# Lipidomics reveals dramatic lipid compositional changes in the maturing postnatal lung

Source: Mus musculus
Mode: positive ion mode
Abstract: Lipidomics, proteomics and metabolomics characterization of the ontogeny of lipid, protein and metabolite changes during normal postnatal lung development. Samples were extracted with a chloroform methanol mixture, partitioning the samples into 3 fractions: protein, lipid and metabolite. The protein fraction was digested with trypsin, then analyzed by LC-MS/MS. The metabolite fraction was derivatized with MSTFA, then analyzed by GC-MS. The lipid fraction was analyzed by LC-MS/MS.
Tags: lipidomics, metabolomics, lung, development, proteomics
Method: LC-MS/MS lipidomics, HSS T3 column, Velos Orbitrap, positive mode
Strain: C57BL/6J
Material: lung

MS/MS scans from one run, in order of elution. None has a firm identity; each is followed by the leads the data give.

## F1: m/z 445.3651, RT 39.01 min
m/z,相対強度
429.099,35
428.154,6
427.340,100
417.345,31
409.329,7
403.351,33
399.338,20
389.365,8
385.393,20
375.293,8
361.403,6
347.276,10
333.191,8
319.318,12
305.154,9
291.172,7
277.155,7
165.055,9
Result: Best ion formula, uncertain: C29H49O3+. This scan alone may not settle the call. Much of the strong signal is not assigned to this ion.

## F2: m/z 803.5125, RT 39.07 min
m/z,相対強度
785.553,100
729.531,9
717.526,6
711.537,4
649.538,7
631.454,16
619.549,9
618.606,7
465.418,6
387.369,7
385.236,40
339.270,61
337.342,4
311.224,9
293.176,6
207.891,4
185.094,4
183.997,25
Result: Best ion formula, uncertain: C46H76O9P+. Another ion of the same compound would help confirm this. Much of the strong signal is not assigned to this ion.

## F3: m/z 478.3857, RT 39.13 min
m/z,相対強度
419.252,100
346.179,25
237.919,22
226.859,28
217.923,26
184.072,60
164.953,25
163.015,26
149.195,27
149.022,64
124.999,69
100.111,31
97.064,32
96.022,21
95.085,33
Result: Small ions: 100.111 C6H14N+, 97.064 C6H9O+, 95.085 C7H11+. No formula scored well. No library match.

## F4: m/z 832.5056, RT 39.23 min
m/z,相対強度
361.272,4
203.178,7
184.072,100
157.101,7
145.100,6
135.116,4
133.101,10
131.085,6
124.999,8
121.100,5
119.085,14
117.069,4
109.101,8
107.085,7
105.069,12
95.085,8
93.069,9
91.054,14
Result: Small ions: 145.100 C11H13+, 133.101 C10H13+, 131.085 C10H11+, 121.100 C9H13+, 119.085 C9H11+, 109.101 C8H13+, 107.085 C8H11+, 105.069 C8H9+, 95.085 C7H11+, 93.069 C7H9+, 91.054 C7H7+. No formula scored well. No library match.

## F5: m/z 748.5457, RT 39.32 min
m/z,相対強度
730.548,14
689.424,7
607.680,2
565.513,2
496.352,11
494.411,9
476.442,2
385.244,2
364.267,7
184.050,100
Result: Candidate ion formulas, none certain: C47H74NO6+, score 0.23. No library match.

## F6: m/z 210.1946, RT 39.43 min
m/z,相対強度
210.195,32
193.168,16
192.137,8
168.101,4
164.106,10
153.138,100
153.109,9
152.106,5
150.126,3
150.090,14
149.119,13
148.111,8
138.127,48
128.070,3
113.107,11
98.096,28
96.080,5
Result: C12H24N3+; most likely C12H23N3 as [M+H]+. No structure assigned.
Fragment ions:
- 96.080: C6H10N+
- 98.096: C6H12N+
- 113.107: C6H13N2+
- 138.127: C9H16N+
- 149.119: C10H15N+•
- 153.138: C9H17N2+
- 193.168: C12H21N2+
- 210.195: C12H24N3+ (precursor)

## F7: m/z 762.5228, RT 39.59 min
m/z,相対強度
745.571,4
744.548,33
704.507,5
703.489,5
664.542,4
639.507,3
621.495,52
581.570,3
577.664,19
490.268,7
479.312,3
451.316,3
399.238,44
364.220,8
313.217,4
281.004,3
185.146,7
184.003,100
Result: Best ion formula, uncertain: C40H77NO10P+. This scan alone may not settle the call.

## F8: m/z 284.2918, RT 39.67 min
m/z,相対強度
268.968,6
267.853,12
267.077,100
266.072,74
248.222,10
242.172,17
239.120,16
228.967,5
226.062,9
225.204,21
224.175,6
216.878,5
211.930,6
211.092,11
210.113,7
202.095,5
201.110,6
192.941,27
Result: Best ion formula, uncertain: C18H38NO+. Much of the strong signal is not assigned to this ion.
